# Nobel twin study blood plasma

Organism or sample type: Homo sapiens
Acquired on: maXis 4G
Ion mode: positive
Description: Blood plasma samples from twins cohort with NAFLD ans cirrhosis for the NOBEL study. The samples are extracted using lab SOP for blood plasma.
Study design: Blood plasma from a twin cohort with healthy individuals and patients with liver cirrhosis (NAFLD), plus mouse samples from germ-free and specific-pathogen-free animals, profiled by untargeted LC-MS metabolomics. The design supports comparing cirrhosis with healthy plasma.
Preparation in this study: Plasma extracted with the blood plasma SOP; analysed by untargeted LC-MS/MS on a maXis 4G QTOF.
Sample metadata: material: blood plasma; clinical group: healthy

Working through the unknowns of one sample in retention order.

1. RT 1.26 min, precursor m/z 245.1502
strong (>30%): 86.0960 [C5H12N+] 132.0664 [C5H10NO3+] 245.1487 [precursor]
medium (5-30%): 86.0597 [C4H8NO+] 96.9974 102.0929 114.0661 118.0260 120.0802 [C8H10N+] 132.1048 133.0695 181.0986 203.0259 228.1268
Interpretation: C11H21N2O4+; most likely C11H20N2O4 as [M+H]+. No structure assigned. Class: Carboxylic acids and derivatives.
Chance of each structure for C11H20N2O4 [M+H]+: CC(C)CC(N)C(=O)N1CC(O)CC1C(=O)O (30%); isoleucyl-hydroxyproline, CCC(C)C(N)C(=O)N1CC(O)CC1C(=O)O (26%); none of these (44%)

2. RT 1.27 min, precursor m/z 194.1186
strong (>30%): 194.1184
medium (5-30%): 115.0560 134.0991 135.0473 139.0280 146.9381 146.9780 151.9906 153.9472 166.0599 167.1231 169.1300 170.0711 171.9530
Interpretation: Ion formula probably C11H16NO2+. This scan alone may not settle the call.

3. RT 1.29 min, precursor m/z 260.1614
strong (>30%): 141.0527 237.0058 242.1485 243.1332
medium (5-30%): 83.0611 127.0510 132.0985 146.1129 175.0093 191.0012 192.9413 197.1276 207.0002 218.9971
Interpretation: Ion formula probably C11H22N3O4+.

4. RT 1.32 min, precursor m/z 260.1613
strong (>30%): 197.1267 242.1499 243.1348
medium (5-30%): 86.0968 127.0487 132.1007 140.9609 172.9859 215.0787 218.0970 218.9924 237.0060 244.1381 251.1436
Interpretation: Ion formula probably C11H22N3O4+.

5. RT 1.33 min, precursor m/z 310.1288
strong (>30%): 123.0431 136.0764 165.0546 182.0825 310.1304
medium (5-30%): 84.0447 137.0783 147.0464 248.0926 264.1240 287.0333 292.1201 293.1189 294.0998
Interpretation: Ion formula C15H20NO6+; adduct and structure open. This scan alone may not settle the call.

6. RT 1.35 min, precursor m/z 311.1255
strong (>30%): 136.0756 [C8H10NO+] 165.0536 182.0819 [C9H12NO3+] 311.1246 [precursor]
medium (5-30%): 84.0441 [C4H6NO+] 119.0504 120.0831 123.0444 [C7H7O2+] 130.0477 203.0907 [C9H15O5+] 248.0885 264.1709 292.1198 294.0964 [C14H16NO6+]
Interpretation: Tentatively Glutamyltyrosine, NC(CCC(=O)NC(Cc1ccc(O)cc1)C(=O)O)C(=O)O or a related isomer (C14H18N2O6, [M+H]+). Class: Carboxylic acids and derivatives. This scan alone may not settle the call.
Chance of each structure for C14H18N2O6 [M+H]+: Glutamyltyrosine, NC(CCC(=O)NC(Cc1ccc(O)cc1)C(=O)O)C(=O)O (36%); alpha-Glutamyl-Tyrosine, NC(CCC(=O)O)C(=O)NC(Cc1ccc(O)cc1)C(=O)O (8%); NC(CCC(=O)NC(Cc1cccc(O)c1)C(=O)O)C(=O)O (in silico) (3%); none of these (53%)

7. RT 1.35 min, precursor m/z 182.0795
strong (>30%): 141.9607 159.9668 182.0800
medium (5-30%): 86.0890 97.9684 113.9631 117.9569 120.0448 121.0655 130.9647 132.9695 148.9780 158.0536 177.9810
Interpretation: Reads as inorganic or metal-containing ion. This scan alone may not settle the call.

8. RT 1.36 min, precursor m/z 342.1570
strong (>30%): 110.0710 [C5H8N3+] 342.1577 [precursor]
medium (5-30%): 84.0813 [C5H10N+] 138.0656 [C6H8N3O+] 145.0463 182.0804 209.0042 210.0654 228.1019 [C14H14NO2+] 296.1545 297.1961 318.8318
weak (<5%): 222.0002 266.1507
Interpretation: Ion formula C17H20N5O3+; adduct and structure open. Class: Carboxylic acids and derivatives. This scan alone may not settle the call.

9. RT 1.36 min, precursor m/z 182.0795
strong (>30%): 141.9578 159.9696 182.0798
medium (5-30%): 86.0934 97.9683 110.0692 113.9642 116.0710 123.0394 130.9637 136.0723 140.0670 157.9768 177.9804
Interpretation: Reads as inorganic or metal-containing ion. This scan alone may not settle the call.

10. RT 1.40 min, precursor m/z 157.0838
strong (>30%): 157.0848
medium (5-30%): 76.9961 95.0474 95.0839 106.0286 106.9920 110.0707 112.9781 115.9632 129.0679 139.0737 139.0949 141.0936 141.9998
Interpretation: Neutral losses: H2O to 139.0737. Fragments with one fitting formula: 110.0707 C5H8N3+. Commonly read as 110.0707 (histidine immonium), though other structures fit. No confident formula. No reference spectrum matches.

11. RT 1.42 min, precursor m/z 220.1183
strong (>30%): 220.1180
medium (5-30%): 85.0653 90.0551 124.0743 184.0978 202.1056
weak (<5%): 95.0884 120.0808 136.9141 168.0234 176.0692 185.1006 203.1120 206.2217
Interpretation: Ion formula C9H18NO5+; adduct and structure open.

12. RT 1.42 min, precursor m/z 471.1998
strong (>30%): 110.0713 [C5H8N3+] 471.2004 [precursor]
medium (5-30%): 159.0920 [C10H11N2+] 169.0752 296.1514 [C16H18N5O+] 306.1189 [C13H16N5O4+] 317.1125 [C16H17N2O5+] 324.1465 [C17H18N5O2+] 334.1435
weak (<5%): 130.0663 [C9H8N+] 132.0794 170.0636 318.1198 [C14H16N5O4+] 453.1898 [C22H25N6O5+]
Interpretation: Tentatively NC(Cc1cnc[nH]1)C(=O)NC(Cc1c[nH]c2ccccc12)C(=O)NC(CCC(=O)O)C(=O)O or a related isomer (C22H26N6O6, [M+H]+). Class: Polypeptides.
Chance of each structure for C22H26N6O6 [M+H]+: NC(Cc1cnc[nH]1)C(=O)NC(Cc1c[nH]c2ccccc12)C(=O)NC(CCC(=O)O)C(=O)O (43%); none of these (57%)

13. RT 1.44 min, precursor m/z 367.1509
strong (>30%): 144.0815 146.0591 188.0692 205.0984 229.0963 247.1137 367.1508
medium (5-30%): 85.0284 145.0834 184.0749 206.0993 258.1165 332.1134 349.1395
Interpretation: Neutral losses: H2O to 349.1395, H2O + NH3 to 332.1134, C6H10O5 to 205.0984. Fragments with one fitting formula: 144.0815 C10H10N+, 85.0284 C4H5O2+. No confident formula. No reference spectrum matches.

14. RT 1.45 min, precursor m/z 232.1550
strong (>30%): 85.0277 [C4H5O2+] 232.1553 [precursor]
medium (5-30%): 86.0961 [C5H12N+] 173.0812 [C8H13O4+]
weak (<5%): 86.0333 144.1042 168.1360 171.0657 201.0674
Interpretation: Ion formula C11H22NO4+; adduct and structure open. This scan alone may not settle the call.

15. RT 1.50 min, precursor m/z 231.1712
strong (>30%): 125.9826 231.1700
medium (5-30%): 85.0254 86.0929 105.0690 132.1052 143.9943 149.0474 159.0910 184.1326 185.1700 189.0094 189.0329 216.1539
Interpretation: Ion formula probably C11H23N2O3+. This scan alone may not settle the call. Some main peaks are unassigned, so the spectrum may be mixed.

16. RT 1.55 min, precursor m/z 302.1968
strong (>30%): 102.0916 [C5H12NO+] 302.1972 [precursor]
medium (5-30%): 123.1173 [C9H15+]
weak (<5%): 81.0710 84.0819 [C5H10N+] 103.0903 124.1189 128.1055 187.0300 256.0604
Interpretation: Ion formula probably C15H28NO5+. This scan alone may not settle the call.

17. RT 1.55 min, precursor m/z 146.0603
strong (>30%): 118.0648 [C8H8N+] 146.0601 [precursor]
medium (5-30%): 91.0534 [C7H7+] 117.0551 119.0683
Interpretation: Ion formula C9H8NO+; adduct and structure open. This scan alone may not settle the call.

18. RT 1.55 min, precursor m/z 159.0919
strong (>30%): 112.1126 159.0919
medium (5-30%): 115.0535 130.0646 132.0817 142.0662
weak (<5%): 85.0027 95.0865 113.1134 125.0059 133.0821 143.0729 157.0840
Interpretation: Ion formula C10H11N2+; adduct and structure open. This scan alone may not settle the call.

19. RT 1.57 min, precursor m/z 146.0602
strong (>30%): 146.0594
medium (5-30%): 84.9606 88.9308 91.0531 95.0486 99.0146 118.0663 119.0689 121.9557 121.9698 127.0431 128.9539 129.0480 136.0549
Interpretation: Ion formula probably C9H8NO+.

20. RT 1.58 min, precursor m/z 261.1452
strong (>30%): 132.1015 [C6H14NO2+] 261.1448 [precursor]
medium (5-30%): 84.0438 [C4H6NO+] 86.0960 [C5H12N+] 130.0509 [C5H8NO3+] 133.1063 146.0571 188.0703 198.1123 [C10H16NO3+] 244.1170
weak (<5%): 81.0719 118.0637 144.9971 180.1071
Interpretation: Tentatively gamma-Glutamylleucine, CC(C)CC(NC(=O)CCC(N)C(=O)O)C(=O)O or a related isomer (C11H20N2O5, [M+H]+). Class: Carboxylic acids and derivatives.
Chance of each structure for C11H20N2O5 [M+H]+: gamma-Glutamylleucine, CC(C)CC(NC(=O)CCC(N)C(=O)O)C(=O)O (35%); gamma-Glu-Ile, CCC(C)C(NC(=O)CCC(N)C(=O)O)C(=O)O (26%); 2-[[(4S)-4-amino-4-carboxybutanoyl]amino]hexanoic acid, CCCCC(NC(=O)CCC(N)C(=O)O)C(=O)O (5%); none of these (34%)

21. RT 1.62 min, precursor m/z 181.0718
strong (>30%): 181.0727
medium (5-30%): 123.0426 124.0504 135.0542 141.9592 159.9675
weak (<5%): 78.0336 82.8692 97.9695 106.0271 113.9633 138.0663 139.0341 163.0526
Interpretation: Ion formula probably C7H9N4O2+.

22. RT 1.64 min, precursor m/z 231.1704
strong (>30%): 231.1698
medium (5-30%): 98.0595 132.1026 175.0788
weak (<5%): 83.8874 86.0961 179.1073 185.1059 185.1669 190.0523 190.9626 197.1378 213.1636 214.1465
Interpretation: Ion formula C11H23N2O3+; adduct and structure open.

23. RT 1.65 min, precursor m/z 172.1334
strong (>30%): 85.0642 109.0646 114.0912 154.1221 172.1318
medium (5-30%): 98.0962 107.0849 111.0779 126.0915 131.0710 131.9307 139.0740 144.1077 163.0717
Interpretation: Neutral losses: H2O to 154.1221, C2H6O to 126.0915. Ranked ion formulas (unconfirmed): C9H18NO2+ 0.88. If right, neutral C9H17NO2, [M+H]+. Under C9H18NO2+: assigned ions: 154.1221 C9H16NO+, 126.0915 C7H12NO+, 114.0912 C6H12NO+, 109.0646 C7H9O+, 107.0849 C8H11+, 98.0962 C6H12N+, 85.0642 C5H9O+. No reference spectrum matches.

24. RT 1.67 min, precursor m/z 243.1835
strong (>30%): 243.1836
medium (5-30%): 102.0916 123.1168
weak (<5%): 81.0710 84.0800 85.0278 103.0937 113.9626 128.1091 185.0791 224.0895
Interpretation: Fragments with one fitting formula: 123.1168 C9H15+, 102.0916 C5H12NO+. No confident formula. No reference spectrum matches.

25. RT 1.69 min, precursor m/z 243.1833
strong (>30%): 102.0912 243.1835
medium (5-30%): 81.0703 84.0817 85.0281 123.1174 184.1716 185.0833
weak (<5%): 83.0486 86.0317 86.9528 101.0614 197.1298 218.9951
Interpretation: Fragments with one fitting formula: 123.1174 C9H15+, 102.0912 C5H12NO+, 81.0703 C6H9+. No confident formula. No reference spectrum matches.

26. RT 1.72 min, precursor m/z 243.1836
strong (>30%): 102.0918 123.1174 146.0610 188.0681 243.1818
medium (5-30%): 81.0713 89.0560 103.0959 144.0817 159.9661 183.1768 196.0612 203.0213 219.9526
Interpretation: Fragments with one fitting formula: 123.1174 C9H15+, 102.0918 C5H12NO+. No confident formula. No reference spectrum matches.

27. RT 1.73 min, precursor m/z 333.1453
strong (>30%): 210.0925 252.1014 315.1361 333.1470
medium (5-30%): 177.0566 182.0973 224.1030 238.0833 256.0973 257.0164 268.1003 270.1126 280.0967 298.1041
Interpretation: Ranked ion formulas (unconfirmed): C14H23N4NaO2P+ 0.11. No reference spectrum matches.

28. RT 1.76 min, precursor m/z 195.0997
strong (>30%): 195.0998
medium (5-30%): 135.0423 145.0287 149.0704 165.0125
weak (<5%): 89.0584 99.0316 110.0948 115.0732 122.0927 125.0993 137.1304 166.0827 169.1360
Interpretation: Ion formula probably C9H16NaO3+. This scan alone may not settle the call.

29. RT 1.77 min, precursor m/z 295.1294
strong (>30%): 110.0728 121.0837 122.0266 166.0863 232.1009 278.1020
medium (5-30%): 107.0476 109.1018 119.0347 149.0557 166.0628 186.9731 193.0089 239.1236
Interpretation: [M+H]+ of C14H18N2O5; best candidate, uncertain: Glutamylphenylalanine, NC(CCC(=O)NC(Cc1ccccc1)C(=O)O)C(=O)O.
